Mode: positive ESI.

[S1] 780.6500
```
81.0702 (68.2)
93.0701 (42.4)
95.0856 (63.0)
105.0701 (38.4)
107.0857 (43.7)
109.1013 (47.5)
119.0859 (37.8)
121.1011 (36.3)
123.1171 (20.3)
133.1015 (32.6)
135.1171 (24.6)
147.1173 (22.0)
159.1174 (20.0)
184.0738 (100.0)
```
By mass alone: 159.1174 C12H15+, 147.1173 C11H15+, 135.1171 C10H15+, 133.1015 C10H13+, 123.1171 C9H15+, 121.1011 C9H13+, 119.0859 C9H11+, 109.1013 C8H13+, 107.0857 C8H11+, 105.0701 C8H9+, 95.0856 C7H11+, 93.0701 C7H9+, 81.0702 C6H9+. tR 405 s.

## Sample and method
Organism: Cucumis melo (melon)
MS platform: Q Exactive
Time: 5 days
Material: leaves
Treatment: co-inoculation Pseudomonas chlororaphis 1606 + Bacillus subtilis 3610
Data set: bacterized leaves
Tags: Leaves changes after bacterization
MassIVE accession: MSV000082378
